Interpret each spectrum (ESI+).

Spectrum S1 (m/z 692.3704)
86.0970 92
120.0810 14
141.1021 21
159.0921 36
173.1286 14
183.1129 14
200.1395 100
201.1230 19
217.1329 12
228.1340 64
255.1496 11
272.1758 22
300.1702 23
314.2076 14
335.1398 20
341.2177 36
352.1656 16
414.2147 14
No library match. No formula scored well. Fragments with one fitting formula: 159.0921 C10H11N2+, 120.0810 C8H10N+, 86.0970 C5H12N+. Commonly read as 159.0921 (tryptophan immonium), 86.0970 (leucine or isoleucine immonium), though other structures fit. Elutes at 347 s.

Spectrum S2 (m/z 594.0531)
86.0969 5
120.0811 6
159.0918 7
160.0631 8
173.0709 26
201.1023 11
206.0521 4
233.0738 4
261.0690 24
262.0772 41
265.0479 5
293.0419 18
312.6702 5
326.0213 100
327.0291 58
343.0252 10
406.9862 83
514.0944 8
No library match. No formula scored well. Fragments with one fitting formula: 159.0918 C10H11N2+, 120.0811 C8H10N+, 86.0969 C5H12N+. Elutes at 354 s.

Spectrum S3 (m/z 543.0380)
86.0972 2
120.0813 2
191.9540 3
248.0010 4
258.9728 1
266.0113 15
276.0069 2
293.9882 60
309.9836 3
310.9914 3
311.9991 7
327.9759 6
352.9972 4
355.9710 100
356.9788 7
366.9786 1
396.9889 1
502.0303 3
Likely inorganic or metal-containing ion. Elutes at 351 s.

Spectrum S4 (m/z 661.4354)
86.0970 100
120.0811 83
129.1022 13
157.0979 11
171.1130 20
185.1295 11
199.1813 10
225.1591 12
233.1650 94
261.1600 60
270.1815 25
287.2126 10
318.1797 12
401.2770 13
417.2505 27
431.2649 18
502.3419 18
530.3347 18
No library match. No formula scored well. Fragments with one fitting formula: 120.0811 C8H10N+, 86.0970 C5H12N+. Commonly read as 120.0811 (phenylalanine immonium), 86.0970 (leucine or isoleucine immonium), though other structures fit. Elutes at 342 s.

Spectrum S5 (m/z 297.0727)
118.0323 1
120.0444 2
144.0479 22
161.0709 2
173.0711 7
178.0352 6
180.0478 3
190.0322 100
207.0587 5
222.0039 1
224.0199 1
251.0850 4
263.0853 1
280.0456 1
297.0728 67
Likely OCC1CSC(C2CSC(c3ccccc3O)=N2)N1 (C13H16N2O2S2, [M+H]+). Likely class: Phenols. Elutes at 340 s.
Chance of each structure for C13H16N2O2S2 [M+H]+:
- OCC1CSC(C2CSC(c3ccccc3O)=N2)N1 0.78
- something else 0.22
Annotated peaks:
- 144.0479: C6H10NOS+ loss of C7H7NOS
- 173.0711: C10H9N2O+ loss of C3H8OS2
- 178.0352: C6H12NOS2+ loss of C7H5NO
- 190.0322: C10H8NOS+ loss of C3H9NOS
- 207.0587: C10H11N2OS+ loss of C3H6OS
- 251.0850: C12H15N2O2S+ loss of CH2S
- 297.0728: C13H17N2O2S2+ (precursor)

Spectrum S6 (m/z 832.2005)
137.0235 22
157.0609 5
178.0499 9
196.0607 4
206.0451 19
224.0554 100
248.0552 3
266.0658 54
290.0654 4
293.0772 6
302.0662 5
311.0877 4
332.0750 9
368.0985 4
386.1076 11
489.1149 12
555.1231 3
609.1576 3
C36H38N3O20+; most likely C36H37N3O20 as [M+H]+. No structure assigned. Elutes at 344 s.
Chance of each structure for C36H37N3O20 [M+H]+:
- monoglucosyl-enterobactin, O=C(NC1COC(=O)C(NC(=O)c2cccc(O)c2O)COC(=O)C(NC(=O)c2cc(C3OC(CO)C(O)C(O)C3O)cc(O)c2O)COC1=O)c1cccc(O)c1O 0.10
- something else 0.90
Annotated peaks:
- 137.0235: C7H5O3+
- 157.0609: C6H9N2O3+
- 178.0499: C9H8NO3+
- 196.0607: C9H10NO4+
- 206.0451: C10H8NO4+
- 224.0554: C10H10NO5+
- 266.0658: C12H12NO6+
- 290.0654: C14H12NO6+
- 293.0772: C13H13N2O6+
- 302.0662: C15H12NO6+
- 386.1076: C16H20NO10+
- 489.1149: C22H21N2O11+

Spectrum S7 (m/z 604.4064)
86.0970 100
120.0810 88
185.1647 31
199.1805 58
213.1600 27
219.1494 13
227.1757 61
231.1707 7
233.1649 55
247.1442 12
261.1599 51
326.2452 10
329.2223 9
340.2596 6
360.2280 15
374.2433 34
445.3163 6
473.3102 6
Tentatively CC(C)CC(N)C(=O)NC(CC(C)C)C(=O)NC(C(=O)NC(CC(C)C)C(=O)NC(Cc1ccccc1)C(=O)O)C(C)C or a related isomer (C32H53N5O6, [M+H]+). Likely class: Polypeptides. Elutes at 350 s.
Annotated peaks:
- 86.0970: C5H12N+
- 120.0810: C8H10N+
- 185.1647: C10H21N2O+
- 199.1805: C11H23N2O+
- 213.1600: C11H21N2O2+
- 219.1494: C13H19N2O+
- 227.1757: C12H23N2O2+
- 231.1707: C11H23N2O3+
- 233.1649: C14H21N2O+
- 247.1442: C14H19N2O2+
- 261.1599: C15H21N2O2+
- 326.2452: C17H32N3O3+
- 329.2223: C20H29N2O2+
- 340.2596: C18H34N3O3+
- 360.2280: C20H30N3O3+
- 374.2433: C21H32N3O3+

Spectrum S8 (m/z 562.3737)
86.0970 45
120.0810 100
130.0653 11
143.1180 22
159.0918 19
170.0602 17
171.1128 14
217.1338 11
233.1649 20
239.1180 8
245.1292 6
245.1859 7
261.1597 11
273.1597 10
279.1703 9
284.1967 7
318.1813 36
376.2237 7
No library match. No formula scored well. Fragments with one fitting formula: 159.0918 C10H11N2+, 130.0653 C9H8N+, 120.0810 C8H10N+, 86.0970 C5H12N+. Commonly read as 159.0918 (tryptophan immonium), 120.0810 (phenylalanine immonium), 86.0970 (leucine or isoleucine immonium), though other structures fit. Elutes at 342 s.

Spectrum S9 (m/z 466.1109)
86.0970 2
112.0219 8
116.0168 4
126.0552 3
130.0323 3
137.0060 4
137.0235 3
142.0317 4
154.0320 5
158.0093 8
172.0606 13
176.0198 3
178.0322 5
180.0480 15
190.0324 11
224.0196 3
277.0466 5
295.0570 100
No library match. Tentative formulas, best first: C20H24N3O6S2+ (100% of fragment height). Elutes at 373 s.

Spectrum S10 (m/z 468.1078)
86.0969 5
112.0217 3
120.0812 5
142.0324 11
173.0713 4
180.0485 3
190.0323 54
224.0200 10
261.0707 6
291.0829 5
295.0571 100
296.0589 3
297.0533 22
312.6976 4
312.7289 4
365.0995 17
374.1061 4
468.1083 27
C20H26N3O4S3+; most likely C20H25N3O4S3 as [M+H]+. No structure assigned. Likely class: Carboxylic acids and derivatives. Elutes at 373 s.
Chance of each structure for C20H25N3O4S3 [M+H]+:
- CC(C)(C1=NC(C(=O)O)CS1)C(O)C1CSC(C2CSC(c3ccccc3O)=N2)N1 (in silico) 0.13
- CC(C1=NC(C)(C(=O)O)CS1)C(O)C1CSC(C2CSC(c3ccccc3O)=N2)N1 (in silico) 0.06
- COC(=O)C1(C)CSC(CC(O)C2CSC(C3CSC(c4ccccc4O)=N3)N2)=N1 (in silico) 0.04
- something else 0.77
Annotated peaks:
- 86.0969: C5H12N+
- 120.0812: C8H10N+
- 142.0324: C6H8NOS+
- 173.0713: C10H9N2O+
- 190.0323: C10H8NOS+
- 224.0200: C10H10NOS2+
- 261.0707: C13H13N2O2S+
- 295.0571: C13H15N2O2S2+ loss of C7H11NO2S
- 297.0533: C16H13N2S2+ loss of C4H13NO4S
- 365.0995: C17H21N2O3S2+ loss of C3H5NOS
- 468.1083: C20H26N3O4S3+ (precursor)

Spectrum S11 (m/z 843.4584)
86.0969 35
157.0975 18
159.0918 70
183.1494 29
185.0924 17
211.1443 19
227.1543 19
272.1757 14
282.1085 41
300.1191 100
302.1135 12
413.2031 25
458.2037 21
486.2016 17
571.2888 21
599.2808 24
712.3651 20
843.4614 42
C41H63N8O11+; most likely C41H62N8O11 as [M+H]+. No structure assigned. Elutes at 341 s.
Annotated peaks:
- 86.0969: C5H12N+
- 157.0975: C7H13N2O2+
- 159.0918: C10H11N2+
- 183.1494: C10H19N2O+
- 185.0924: C8H13N2O3+
- 211.1443: C11H19N2O2+
- 227.1543: C15H19N2+
- 272.1757: C16H22N3O+
- 282.1085: C12H16N3O5+
- 300.1191: C12H18N3O6+
- 302.1135: C15H16N3O4+
- 486.2016: C23H28N5O7+
- 712.3651: C35H50N7O9+ loss of C6H13NO2
- 843.4614: C41H63N8O11+ (precursor)

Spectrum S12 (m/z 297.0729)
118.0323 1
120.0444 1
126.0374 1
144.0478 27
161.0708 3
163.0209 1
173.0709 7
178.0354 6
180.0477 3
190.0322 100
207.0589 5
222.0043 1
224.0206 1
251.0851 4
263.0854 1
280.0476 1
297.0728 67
Likely OCC1CSC(C2CSC(c3ccccc3O)=N2)N1 (C13H16N2O2S2, [M+H]+). Likely class: Phenols. Elutes at 354 s.
Chance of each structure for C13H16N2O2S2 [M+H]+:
- OCC1CSC(C2CSC(c3ccccc3O)=N2)N1 0.78
- something else 0.22
Annotated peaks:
- 144.0478: C6H10NOS+ loss of C7H7NOS
- 173.0709: C10H9N2O+ loss of C3H8OS2
- 178.0354: C6H12NOS2+ loss of C7H5NO
- 190.0322: C10H8NOS+ loss of C3H9NOS
- 207.0589: C10H11N2OS+ loss of C3H6OS
- 251.0851: C12H15N2O2S+ loss of CH2S
- 297.0728: C13H17N2O2S2+ (precursor)

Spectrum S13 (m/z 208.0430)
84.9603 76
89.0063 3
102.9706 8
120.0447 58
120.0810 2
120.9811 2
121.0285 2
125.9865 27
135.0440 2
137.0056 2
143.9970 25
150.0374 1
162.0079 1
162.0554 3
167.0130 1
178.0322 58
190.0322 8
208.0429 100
C10H10NO2S+; most likely C10H9NO2S as [M+H]+. No structure assigned. Elutes at 352 s.

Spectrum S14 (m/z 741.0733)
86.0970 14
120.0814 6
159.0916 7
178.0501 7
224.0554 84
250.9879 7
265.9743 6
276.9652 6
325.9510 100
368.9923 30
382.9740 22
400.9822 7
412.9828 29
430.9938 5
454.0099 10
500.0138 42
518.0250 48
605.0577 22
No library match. No formula scored well. Fragments with one fitting formula: 159.0916 C10H11N2+, 120.0814 C8H10N+, 86.0970 C5H12N+. Elutes at 360 s.

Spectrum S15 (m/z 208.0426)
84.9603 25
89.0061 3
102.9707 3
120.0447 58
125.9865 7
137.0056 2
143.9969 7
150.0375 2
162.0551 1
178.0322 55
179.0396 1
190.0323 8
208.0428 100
C10H10NO2S+; most likely C10H9NO2S as [M+H]+. No structure assigned. Elutes at 341 s.
Chance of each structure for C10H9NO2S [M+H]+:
- 2-(2-hydroxyphenyl)-4,5-dihydro-1,3-thiazole-4-carbaldehyde, O=CC1CSC(c2ccccc2O)=N1 0.13
- 2-[5-(hydroxymethyl)-1,3-thiazol-2-yl]phenol, OCc1cnc(-c2ccccc2O)s1 0.07
- something else 0.80
Annotated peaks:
- 89.0061: C3H5OS+ loss of C7H5NO
- 120.0447: C7H6NO+ loss of C3H4OS
- 178.0322: C9H8NOS+ loss of CH2O
- 190.0323: C10H8NOS+ loss of H2O
- 208.0428: C10H10NO2S+ (precursor)

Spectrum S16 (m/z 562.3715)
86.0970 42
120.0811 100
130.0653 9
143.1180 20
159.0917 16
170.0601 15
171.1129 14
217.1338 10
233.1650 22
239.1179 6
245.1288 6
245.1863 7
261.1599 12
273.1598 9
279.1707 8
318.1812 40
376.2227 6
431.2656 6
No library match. No formula scored well. Fragments with one fitting formula: 159.0917 C10H11N2+, 130.0653 C9H8N+, 120.0811 C8H10N+, 86.0970 C5H12N+. Commonly read as 159.0917 (tryptophan immonium), 120.0811 (phenylalanine immonium), 86.0970 (leucine or isoleucine immonium), though other structures fit. Elutes at 342 s.

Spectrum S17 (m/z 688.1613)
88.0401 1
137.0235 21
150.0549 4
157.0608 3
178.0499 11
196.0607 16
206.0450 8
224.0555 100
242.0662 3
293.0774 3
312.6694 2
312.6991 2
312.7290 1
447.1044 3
Likely apo-Enterobactin, O=C(NC(COC(=O)C(COC(=O)C(CO)NC(=O)c1cccc(O)c1O)NC(=O)c1cccc(O)c1O)C(=O)O)c1cccc(O)c1O (C30H29N3O16, [M+H]+). Likely class: Peptidomimetics. Elutes at 366 s.
Chance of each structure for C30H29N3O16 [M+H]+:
- apo-Enterobactin, O=C(NC(COC(=O)C(COC(=O)C(CO)NC(=O)c1cccc(O)c1O)NC(=O)c1cccc(O)c1O)C(=O)O)c1cccc(O)c1O 0.72
- O=C(NC(CO)C(=O)N(C(=O)c1cccc(O)c1O)C(CO)C(=O)N(C(=O)c1cccc(O)c1O)C(CO)C(=O)O)c1cccc(O)c1O 0.06
- O=C(NC(CO)C(=O)OCC(NC(=O)c1cccc(O)c1O)C(=O)OC(=O)C(CO)NC(=O)c1cccc(O)c1O)c1cccc(O)c1O 0.05
- something else 0.17
Annotated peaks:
- 137.0235: C7H5O3+ from *C(=O)c1cccc(O)c1O
- 178.0499: C9H8NO3+
- 196.0607: C9H10NO4+ from *C(CO)NC(=O)c1cccc(O)c1O
- 206.0450: C10H8NO4+
- 224.0555: C10H10NO5+

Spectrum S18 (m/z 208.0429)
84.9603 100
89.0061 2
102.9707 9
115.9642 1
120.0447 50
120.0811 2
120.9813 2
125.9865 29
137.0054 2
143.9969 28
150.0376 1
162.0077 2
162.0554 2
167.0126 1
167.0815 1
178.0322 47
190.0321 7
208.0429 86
C10H10NO2S+; most likely C10H9NO2S as [M+H]+. No structure assigned. Elutes at 357 s.

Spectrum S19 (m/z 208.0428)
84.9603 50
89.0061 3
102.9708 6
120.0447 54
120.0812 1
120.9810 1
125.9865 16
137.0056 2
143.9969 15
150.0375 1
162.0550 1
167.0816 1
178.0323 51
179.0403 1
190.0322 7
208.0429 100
C10H10NO2S+; most likely C10H9NO2S as [M+H]+. No structure assigned. Elutes at 346 s.
Chance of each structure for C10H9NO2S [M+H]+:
- 2-(2-hydroxyphenyl)-4,5-dihydro-1,3-thiazole-4-carbaldehyde, O=CC1CSC(c2ccccc2O)=N1 0.13
- 2-[5-(hydroxymethyl)-1,3-thiazol-2-yl]phenol, OCc1cnc(-c2ccccc2O)s1 0.07
- something else 0.80
Annotated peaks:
- 89.0061: C3H5OS+ loss of C7H5NO
- 120.0447: C7H6NO+ loss of C3H4OS
- 178.0323: C9H8NOS+ loss of CH2O
- 190.0322: C10H8NOS+ loss of H2O
- 208.0429: C10H10NO2S+ (precursor)

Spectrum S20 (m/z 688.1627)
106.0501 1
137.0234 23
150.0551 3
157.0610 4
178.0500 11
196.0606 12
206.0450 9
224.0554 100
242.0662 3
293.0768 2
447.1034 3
Likely apo-Enterobactin, O=C(NC(COC(=O)C(COC(=O)C(CO)NC(=O)c1cccc(O)c1O)NC(=O)c1cccc(O)c1O)C(=O)O)c1cccc(O)c1O (C30H29N3O16, [M+H]+). Likely class: Peptidomimetics. Elutes at 356 s.
Chance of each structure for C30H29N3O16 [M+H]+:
- apo-Enterobactin, O=C(NC(COC(=O)C(COC(=O)C(CO)NC(=O)c1cccc(O)c1O)NC(=O)c1cccc(O)c1O)C(=O)O)c1cccc(O)c1O 0.72
- O=C(NC(CO)C(=O)N(C(=O)c1cccc(O)c1O)C(CO)C(=O)N(C(=O)c1cccc(O)c1O)C(CO)C(=O)O)c1cccc(O)c1O 0.06
- O=C(NC(CO)C(=O)OCC(NC(=O)c1cccc(O)c1O)C(=O)OC(=O)C(CO)NC(=O)c1cccc(O)c1O)c1cccc(O)c1O 0.05
- something else 0.17
Annotated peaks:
- 137.0234: C7H5O3+ from *C(=O)c1cccc(O)c1O
- 178.0500: C9H8NO3+
- 196.0606: C9H10NO4+ from *C(CO)NC(=O)c1cccc(O)c1O
- 206.0450: C10H8NO4+
- 224.0554: C10H10NO5+

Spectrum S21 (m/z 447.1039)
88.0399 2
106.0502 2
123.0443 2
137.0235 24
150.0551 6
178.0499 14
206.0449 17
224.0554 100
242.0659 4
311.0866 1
Ion formula probably C20H19N2O10+. Elutes at 368 s.
Annotated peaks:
- 137.0235: C7H5O3+
- 150.0551: C8H8NO2+
- 178.0499: C9H8NO3+
- 206.0449: C10H8NO4+
- 224.0554: C10H10NO5+

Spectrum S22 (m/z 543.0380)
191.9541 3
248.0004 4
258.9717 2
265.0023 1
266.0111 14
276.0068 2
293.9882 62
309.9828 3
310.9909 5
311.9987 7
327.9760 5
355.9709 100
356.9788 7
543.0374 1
Likely inorganic or metal-containing ion. Elutes at 346 s.

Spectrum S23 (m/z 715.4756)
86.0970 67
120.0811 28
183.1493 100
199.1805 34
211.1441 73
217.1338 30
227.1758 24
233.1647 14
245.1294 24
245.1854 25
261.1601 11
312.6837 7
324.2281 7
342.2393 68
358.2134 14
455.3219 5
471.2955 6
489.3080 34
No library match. No formula scored well. Fragments with one fitting formula: 120.0811 C8H10N+, 86.0970 C5H12N+. Commonly read as 120.0811 (phenylalanine immonium), 86.0970 (leucine or isoleucine immonium), though other structures fit. Elutes at 365 s.

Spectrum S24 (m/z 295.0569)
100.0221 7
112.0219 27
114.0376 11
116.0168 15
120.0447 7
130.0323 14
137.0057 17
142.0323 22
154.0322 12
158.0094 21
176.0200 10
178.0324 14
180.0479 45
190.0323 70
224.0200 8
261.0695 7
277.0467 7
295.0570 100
C13H15N2O2S2+; most likely C13H14N2O2S2 as [M+H]+. No structure assigned. Elutes at 368 s.
Chance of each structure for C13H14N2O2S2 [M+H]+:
- O=CC1CSC(C2CSC(c3ccccc3O)=N2)N1 (in silico) 0.20
- something else 0.80
Annotated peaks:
- 100.0221: C4H6NS+ loss of C9H9NO2S
- 112.0219: C5H6NS+ loss of C8H9NO2S
- 114.0376: C5H8NS+ loss of C8H7NO2S
- 116.0168: C4H6NOS+ loss of C9H9NOS
- 120.0447: C7H6NO+ loss of C6H9NOS2
- 130.0323: C5H8NOS+ loss of C8H7NOS
- 137.0057: C7H5OS+ loss of C6H10N2OS
- 142.0323: C6H8NOS+ loss of C7H7NOS
- 154.0322: C7H8NOS+ loss of C6H7NOS
- 158.0094: C6H8NS2+ loss of C7H7NO2
- 176.0200: C6H10NOS2+ loss of C7H5NO
- 178.0324: C9H8NOS+ loss of C4H7NOS
- 180.0479: C9H10NOS+ loss of C4H5NOS
- 190.0323: C10H8NOS+ loss of C3H7NOS
- 224.0200: C10H10NOS2+ loss of C3H5NO
- 261.0695: C13H13N2O2S+ loss of H2S
- 277.0467: C13H13N2OS2+ loss of H2O
- 295.0570: C13H15N2O2S2+ (precursor)

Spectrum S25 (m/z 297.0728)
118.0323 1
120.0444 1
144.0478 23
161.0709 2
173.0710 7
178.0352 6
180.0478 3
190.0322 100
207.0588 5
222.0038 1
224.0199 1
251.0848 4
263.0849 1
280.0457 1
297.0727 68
Likely OCC1CSC(C2CSC(c3ccccc3O)=N2)N1 (C13H16N2O2S2, [M+H]+). Likely class: Phenols. Elutes at 349 s.
Chance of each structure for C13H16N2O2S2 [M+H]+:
- OCC1CSC(C2CSC(c3ccccc3O)=N2)N1 0.78
- something else 0.22
Annotated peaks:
- 144.0478: C6H10NOS+ loss of C7H7NOS
- 173.0710: C10H9N2O+ loss of C3H8OS2
- 178.0352: C6H12NOS2+ loss of C7H5NO
- 190.0322: C10H8NOS+ loss of C3H9NOS
- 207.0588: C10H11N2OS+ loss of C3H6OS
- 297.0727: C13H17N2O2S2+ (precursor)

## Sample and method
Organism or sample type: Escherichia coli
Acquired on: Q Exactive
Material: culture extract
Treatment: domoic acid
Strain: Nissle
Method: chelomics
Project: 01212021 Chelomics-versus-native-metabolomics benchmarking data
